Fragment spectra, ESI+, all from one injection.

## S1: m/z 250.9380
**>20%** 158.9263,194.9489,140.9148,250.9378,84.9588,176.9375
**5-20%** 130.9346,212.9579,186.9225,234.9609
Reads as inorganic or metal-containing ion. Estimated probability 0.80. RT 0.4 min.

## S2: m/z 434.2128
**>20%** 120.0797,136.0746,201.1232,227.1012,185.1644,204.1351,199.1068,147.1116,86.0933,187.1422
Low-mass fragments fit 147.1116 C6H15N2O2+, 120.0797 C8H10N+. Often a marker: 120.0797 (phenylalanine immonium); isomers are possible. RT 1.9 min.

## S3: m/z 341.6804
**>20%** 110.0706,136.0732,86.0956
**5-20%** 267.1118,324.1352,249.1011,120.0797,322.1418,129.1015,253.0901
Low-mass fragments fit 120.0797 C8H10N+, 110.0706 C5H8N3+, 86.0956 C5H12N+. Often a marker: 120.0797 (phenylalanine immonium), 110.0706 (histidine immonium), 86.0956 (leucine or isoleucine immonium); isomers are possible. RT 1.9 min.

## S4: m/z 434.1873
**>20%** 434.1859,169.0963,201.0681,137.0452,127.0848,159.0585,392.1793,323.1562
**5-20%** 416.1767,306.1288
C17H32N5O4S2+; most likely C17H31N5O4S2 as [M+H]+. No structure assigned. A better scan would help confirm this. Estimated probability 0.81. RT 0.6 min.
Assigned peaks: 434.1859 = precursor | 416.1767 = C17H30N5O3S2+ (H2O lost) | 323.1562 = C12H27N4O2S2+ | 306.1288 = C12H24N3O2S2+ | 169.0963 = C8H13N2O2+ | 159.0585 = C6H11N2OS+

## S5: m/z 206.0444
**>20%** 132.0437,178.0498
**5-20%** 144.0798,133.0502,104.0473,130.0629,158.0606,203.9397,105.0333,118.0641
C10H8NO4+; most likely C10H7NO4 as [M+H]+. No structure assigned. Estimated probability 0.84. RT 1.5 min.
Chance of each structure for C10H7NO4 [M+H]+: xanthurenic acid, O=C(O)c1cc(O)c2cccc(O)c2n1, p=0.09 | 6-hydroxykynurenic acid, O=C(O)c1cc(=O)c2cc(O)ccc2[nH]1, p=0.05 | not listed, p=0.86
Assigned peaks: 178.0498 = C9H8NO3+ (CO lost) | 132.0437 = C8H6NO+ (C2H2O3 lost) | 118.0641 = C8H8N+ (C2O4 lost) | 105.0333 = C7H5O+

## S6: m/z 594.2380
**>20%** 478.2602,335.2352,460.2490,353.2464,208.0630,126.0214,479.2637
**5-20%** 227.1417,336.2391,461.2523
C26H44NO10S2+; most likely C26H43NO10S2 as [M+H]+. No structure assigned. Estimated probability 0.86. RT 2.0 min.
Chance of each structure for C26H43NO10S2 [M+H]+: CC(CCC(=O)NCCS(=O)(=O)O)C1CCC2C3C(=O)CC4CC(OS(=O)(=O)O)CCC4(C)C3CC(O)C12C (in silico), p=0.04 | CC(CCC(=O)NCCS(=O)(=O)O)C1CCC2C3C(OS(=O)(=O)O)CC4CC(=O)CCC4(C)C3CC(O)C12C (in silico), p=0.03 | CC(CCC(=O)NCCS(=O)(=O)O)C1CCC2C3C(O)CC4CC(=O)CCC4(C)C3CC(OS(=O)(=O)O)C12C (in silico), p=0.03 | not listed, p=0.90
Assigned peaks: 478.2602 = C22H40NO10+ | 460.2490 = C23H40O7S+• | 353.2464 = C24H33O2+ | 335.2352 = C24H31O+ | 227.1417 = C16H19O+ | 208.0630 = C7H14NO4S+ | 126.0214 = C2H8NO3S+

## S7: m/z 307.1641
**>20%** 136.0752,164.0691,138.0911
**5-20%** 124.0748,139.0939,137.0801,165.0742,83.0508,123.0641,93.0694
Ion formula probably C16H23N2O4+. A better scan would help confirm this. Estimated probability 0.73. RT 2.0 min.
Assigned peaks: 164.0691 = C9H10NO2+ | 138.0911 = C8H12NO+ | 136.0752 = C8H10NO+ | 124.0748 = C7H10NO+ | 123.0641 = C4H11O4+ | 93.0694 = C7H9+

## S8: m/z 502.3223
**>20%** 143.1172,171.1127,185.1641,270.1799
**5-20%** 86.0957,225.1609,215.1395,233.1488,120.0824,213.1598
C23H44N5O7+; most likely C23H43N5O7 as [M+H]+. No structure assigned. Estimated probability 0.72. RT 1.9 min.
Assigned peaks: 270.1799 = C13H24N3O3+ | 233.1488 = C10H21N2O4+ | 215.1395 = C13H17N3+• | 213.1598 = C11H21N2O2+ | 185.1641 = C10H21N2O+ | 171.1127 = C8H15N2O2+ | 143.1172 = C7H15N2O+ | 86.0957 = C5H12N+

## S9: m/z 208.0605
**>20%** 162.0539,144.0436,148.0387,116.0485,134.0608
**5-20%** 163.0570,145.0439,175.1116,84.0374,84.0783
Composition C10H10NO4+; not identified further. A better scan would help confirm this. Estimated probability 0.98. RT 1.7 min.
Chance of each structure for C10H9NO4 [M+H]+: JS-1, O=C(O)C1Cc2cc(O)c(O)cc2C=N1, p=0.07 | 2-methyl-5,6-dioxo-1,3-dihydroindole-2-carboxylic acid, CC1(C(=O)O)CC2=CC(=O)C(=O)C=C2N1, p=0.04 | not listed, p=0.89
Assigned peaks: 162.0539 = C9H8NO2+ (CH2O2 lost) | 148.0387 = C8H6NO2+ (C2H4O2 lost) | 144.0436 = C9H6NO+ (CH2O2 + H2O lost) | 116.0485 = C8H6N+ (C2H4O4 lost)

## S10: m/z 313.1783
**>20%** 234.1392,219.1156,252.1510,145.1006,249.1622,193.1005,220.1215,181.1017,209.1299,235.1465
Ion formula probably C20H25O3+. A better scan would help confirm this. Estimated probability 0.82. RT 2.1 min.
Assigned peaks: 249.1622 = C19H21+ (CH2O2 + H2O lost) | 235.1465 = C18H19+ (C2H6O3 lost) | 234.1392 = C18H18+• | 219.1156 = C17H15+ (C3H10O3 lost) | 193.1005 = C15H13+ | 145.1006 = C11H13+

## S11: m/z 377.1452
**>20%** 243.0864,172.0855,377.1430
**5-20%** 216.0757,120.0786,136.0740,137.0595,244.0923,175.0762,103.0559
Tentatively Riboflavin, Cc1cc2nc3c(=O)[nH]c(=O)nc-3n(CC(O)C(O)C(O)CO)c2cc1C (C17H20N4O6, [M+H]+). Estimated probability 0.58. RT 1.9 min.
Chance of each structure for C17H20N4O6 [M+H]+: Riboflavin, Cc1cc2nc3c(=O)[nH]c(=O)nc-3n(CC(O)C(O)C(O)CO)c2cc1C, p=0.58 | Cc1ccc2c(nc3c(=O)[nH]c(=O)nc-3n2CC(O)C(O)C(O)CO)c1C, p=0.08 | not listed, p=0.34
Assigned peaks: 377.1430 = precursor | 216.0757 = C11H10N3O2+ | 172.0855 = C10H10N3+ | 137.0595 = C8H9O2+

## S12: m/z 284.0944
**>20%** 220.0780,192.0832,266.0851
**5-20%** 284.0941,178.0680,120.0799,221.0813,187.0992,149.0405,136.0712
C13H18NO4S+; most likely C13H17NO4S as [M+H]+. No structure assigned. Estimated probability 0.87. RT 1.8 min.
Assigned peaks: 284.0941 = precursor | 220.0780 = C12H14NOS+ (CH2O2 + H2O lost) | 192.0832 = C11H14NS+ (C2H4O4 lost) | 178.0680 = C10H12NS+ | 149.0405 = C9H9S+ | 120.0799 = C8H10N+

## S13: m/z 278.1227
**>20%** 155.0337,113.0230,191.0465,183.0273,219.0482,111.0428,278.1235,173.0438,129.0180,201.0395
Neutral losses: C3H9N to 219.0482. Low-mass fragments fit 129.0180 C5H5O4+, 113.0230 C5H5O3+. RT 0.4 min.

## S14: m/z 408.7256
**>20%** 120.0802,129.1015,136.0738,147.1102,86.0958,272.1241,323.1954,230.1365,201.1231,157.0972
Low-mass fragments fit 120.0802 C8H10N+, 86.0958 C5H12N+. Often a marker: 120.0802 (phenylalanine immonium), 86.0958 (leucine or isoleucine immonium); isomers are possible. RT 1.8 min.

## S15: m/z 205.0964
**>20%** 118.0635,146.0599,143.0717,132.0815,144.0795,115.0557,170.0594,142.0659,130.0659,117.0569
Composition C11H13N2O2+; not identified further. A better scan would help confirm this. RT 1.1 min.

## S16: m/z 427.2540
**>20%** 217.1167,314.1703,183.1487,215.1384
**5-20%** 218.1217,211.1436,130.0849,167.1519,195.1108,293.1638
Ion formula probably C20H35N4O6+. Estimated probability 0.72. RT 1.6 min.
Chance of each structure for C20H34N4O6 [M+H]+: CC(C)CC(N)C(=O)N1CCCC1C(=O)N1CCCC1C(=O)NC(C(=O)O)C(C)O (in silico), p=0.09 | CCC(C)C(N)C(=O)N1CCCC1C(=O)N1CCCC1C(=O)NC(C(=O)O)C(C)O (in silico), p=0.05 | not listed, p=0.86
Assigned peaks: 314.1703 = C14H24N3O5+ | 293.1638 = C19H21N2O+ | 217.1167 = C9H17N2O4+ | 215.1384 = C10H19N2O3+ | 211.1436 = C11H19N2O2+ | 183.1487 = C10H19N2O+ | 130.0849 = C6H12NO2+

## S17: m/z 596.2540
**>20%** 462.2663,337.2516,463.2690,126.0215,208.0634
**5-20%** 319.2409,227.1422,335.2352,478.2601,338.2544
Tentatively 3-Sulfocholyltaurine, CC(CCC(=O)NCCS(=O)(=O)O)C1CCC2C3C(O)CC4CC(OS(=O)(=O)O)CCC4(C)C3CC(O)C12C or a related isomer (C26H45NO10S2, [M+H]+). Likely class: Steroids and steroid derivatives. Estimated probability 0.52. RT 2.0 min.
Chance of each structure for C26H45NO10S2 [M+H]+: 3-Sulfocholyltaurine, CC(CCC(=O)NCCS(=O)(=O)O)C1CCC2C3C(O)CC4CC(OS(=O)(=O)O)CCC4(C)C3CC(O)C12C, p=0.40 | CC(CCC(=O)NCCS(=O)(=O)O)C1CCC2C3C(OS(=O)(=O)O)CC4CC(O)CCC4(C)C3CC(O)C12C, p=0.13 | CC(CCC(=O)NCCS(=O)(=O)O)C1CCC2C3C(OS(=O)(=O)O)C(O)C4CC(O)CCC4(C)C3CCC12C, p=0.06 | not listed, p=0.41
Assigned peaks: 478.2601 = C22H40NO10+ | 337.2516 = C24H33O+ | 335.2352 = C24H31O+ | 319.2409 = C24H31+ | 227.1422 = C16H19O+ | 208.0634 = C7H14NO4S+ | 126.0215 = C2H8NO3S+

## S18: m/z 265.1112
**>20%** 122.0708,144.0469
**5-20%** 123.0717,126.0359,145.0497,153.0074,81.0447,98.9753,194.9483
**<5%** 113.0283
Composition C12H17N4OS+; not identified further. Likely class: Diazines. A better scan would help confirm this. Estimated probability 0.98. RT 0.3 min.
Assigned peaks: 144.0469 = C6H10NOS+ | 126.0359 = C6H8NS+ | 122.0708 = C6H8N3+ | 81.0447 = C4H5N2+

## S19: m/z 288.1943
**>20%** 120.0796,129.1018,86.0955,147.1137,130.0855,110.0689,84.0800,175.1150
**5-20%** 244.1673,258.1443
Low-mass fragments fit 120.0796 C8H10N+, 86.0955 C5H12N+, 84.0800 C5H10N+. Often a marker: 120.0796 (phenylalanine immonium), 86.0955 (leucine or isoleucine immonium), 84.0800 (lysine or pipecolate immonium); isomers are possible. RT 1.8 min.

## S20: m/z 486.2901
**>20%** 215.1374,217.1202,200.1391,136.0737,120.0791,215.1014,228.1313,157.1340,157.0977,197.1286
C22H40N5O7+; most likely C22H39N5O7 as [M+H]+. No structure assigned. A better scan would help confirm this. Estimated probability 0.78. RT 1.9 min.
Assigned peaks: 215.1374 = C10H19N2O3+ | 215.1014 = C9H15N2O4+ | 200.1391 = C9H18N3O2+ | 136.0737 = C6H8N4+•

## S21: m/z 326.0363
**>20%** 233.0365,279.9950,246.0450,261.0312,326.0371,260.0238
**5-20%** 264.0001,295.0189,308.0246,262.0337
[M+H]+ of C11H11N5O3S2, probably Urothion, CSc1c(C(O)CO)sc2nc3nc(N)[nH]c(=O)c3nc12. Estimated probability 0.77. RT 1.6 min.
Chance of each structure for C11H11N5O3S2 [M+H]+: Urothion, CSc1c(C(O)CO)sc2nc3nc(N)[nH]c(=O)c3nc12, p=0.77 | not listed, p=0.23
Assigned peaks: 326.0371 = precursor | 308.0246 = C11H10N5O2S2+ (H2O lost) | 295.0189 = C10H9N5O2S2+• | 279.9950 = C9H6N5O2S2+ (C2H6O lost) | 264.0001 = C9H6N5OS2+ (C2H6O2 lost) | 261.0312 = C10H7N5O2S+•

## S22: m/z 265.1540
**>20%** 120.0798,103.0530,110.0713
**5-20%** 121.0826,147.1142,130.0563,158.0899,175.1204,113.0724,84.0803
Tentatively Phenylalanylvaline, CC(C)C(NC(=O)C(N)Cc1ccccc1)C(=O)O or a related isomer (C14H20N2O3, [M+H]+). Estimated probability 0.57. RT 1.8 min.
Chance of each structure for C14H20N2O3 [M+H]+: Phenylalanylvaline, CC(C)C(NC(=O)C(N)Cc1ccccc1)C(=O)O, p=0.15 | not listed, p=0.85
Assigned peaks: 120.0798 = C8H10N+ | 103.0530 = C8H7+ | 84.0803 = C5H10N+

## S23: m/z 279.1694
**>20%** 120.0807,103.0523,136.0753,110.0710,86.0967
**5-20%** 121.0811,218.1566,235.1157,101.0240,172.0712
C15H23N2O3+; most likely C15H22N2O3 as [M+H]+. No structure assigned. RT 2.0 min.

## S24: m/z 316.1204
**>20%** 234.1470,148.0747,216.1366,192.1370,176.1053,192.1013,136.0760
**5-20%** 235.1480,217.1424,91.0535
Low-mass fragments fit 91.0535 C7H7+. Often a marker: 91.0535 (benzyl or tropylium); isomers are possible. Ranked ion formulas (unconfirmed): C14H22NO5S+ 0.27. RT 1.9 min.

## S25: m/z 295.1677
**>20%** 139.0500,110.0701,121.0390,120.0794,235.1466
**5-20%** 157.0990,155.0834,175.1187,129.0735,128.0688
Neutral losses: C2H4O2 to 235.1466. Low-mass fragments fit 120.0794 C8H10N+, 110.0701 C5H8N3+. Often a marker: 120.0794 (phenylalanine immonium), 110.0701 (histidine immonium); isomers are possible. RT 2.0 min.

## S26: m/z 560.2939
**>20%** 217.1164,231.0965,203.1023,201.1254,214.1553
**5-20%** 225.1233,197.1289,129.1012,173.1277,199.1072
C24H42N5O10+; most likely C24H41N5O10 as [M+H]+. No structure assigned. Likely class: Polypeptides. A better scan would help confirm this. Estimated probability 0.83. RT 1.8 min.
Chance of each structure for C24H41N5O10 [M+H]+: CCC(C)C(NC(=O)C(CCC(=O)O)NC(=O)C(N)C(C)O)C(=O)N1CCCC1C(=O)NC(C(=O)O)C(C)O (in silico), p=0.10 | CC(C)CC(NC(=O)C(CCC(=O)O)NC(=O)C(N)C(C)O)C(=O)N1CCCC1C(=O)NC(C(=O)O)C(C)O (in silico), p=0.06 | not listed, p=0.84
Assigned peaks: 231.0965 = C9H15N2O5+ | 225.1233 = C11H17N2O3+ | 217.1164 = C9H17N2O4+ | 203.1023 = C8H15N2O4+ | 199.1072 = C9H15N2O3+ | 173.1277 = C8H17N2O2+ | 129.1012 = C6H13N2O+

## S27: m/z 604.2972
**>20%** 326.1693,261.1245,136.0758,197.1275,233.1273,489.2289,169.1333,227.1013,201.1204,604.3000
Tentatively beta-casochemotide-1, CC(C)C(NC(=O)C1CCCN1C(=O)C(N)Cc1ccc(O)cc1)C(=O)NC(CCC(=O)O)C(=O)N1CCCC1C(=O)O or a related isomer (C29H41N5O9, [M+H]+). Estimated probability 0.50. RT 1.9 min.
Chance of each structure for C29H41N5O9 [M+H]+: beta-casochemotide-1, CC(C)C(NC(=O)C1CCCN1C(=O)C(N)Cc1ccc(O)cc1)C(=O)NC(CCC(=O)O)C(=O)N1CCCC1C(=O)O, p=0.37 | not listed, p=0.63
Assigned peaks: 604.3000 = precursor | 326.1693 = C15H24N3O5+ | 261.1245 = C17H15N3+• | 233.1273 = C13H17N2O2+ | 227.1013 = C10H15N2O4+ | 197.1275 = C10H17N2O2+ | 169.1333 = C9H17N2O+ | 136.0758 = C8H10NO+

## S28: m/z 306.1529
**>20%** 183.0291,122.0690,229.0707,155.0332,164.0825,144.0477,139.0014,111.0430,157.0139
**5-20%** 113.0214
Ion formula probably C13H24NO7+. A better scan would help confirm this. Some main peaks are unassigned, so the spectrum may be mixed. RT 0.7 min.

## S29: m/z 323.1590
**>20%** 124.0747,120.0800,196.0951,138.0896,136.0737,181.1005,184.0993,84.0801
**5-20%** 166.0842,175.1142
Composition C16H23N2O5+; not identified further. A better scan would help confirm this. RT 1.9 min.

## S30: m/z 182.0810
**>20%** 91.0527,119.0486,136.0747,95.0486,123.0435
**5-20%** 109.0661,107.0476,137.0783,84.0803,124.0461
[M+H]+ of C9H11NO3, probably Tyrosine, NC(Cc1ccc(O)cc1)C(=O)O. Likely class: Carboxylic acids and derivatives. Estimated probability 0.86. RT 0.4 min.
Chance of each structure for C9H11NO3 [M+H]+: Tyrosine, NC(Cc1ccc(O)cc1)C(=O)O, p=0.86 | not listed, p=0.14
Assigned peaks: 136.0747 = C8H10NO+ tyrosine immonium | 123.0435 = C7H7O2+ (C2H5NO lost) | 119.0486 = C8H7O+ (CH5NO2 lost) | 95.0486 = C6H7O+ (C3H5NO2 lost) | 84.0803 = C5H10N+ (C4H2O3 lost)

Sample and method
Organism or sample type: Mus musculus
Instrument: impact
Study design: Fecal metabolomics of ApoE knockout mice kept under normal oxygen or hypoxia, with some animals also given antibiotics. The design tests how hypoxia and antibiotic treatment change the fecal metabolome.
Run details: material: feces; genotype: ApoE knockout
Dataset: ApoE-Knockout Mice Hypoxia Antibiotics
MassIVE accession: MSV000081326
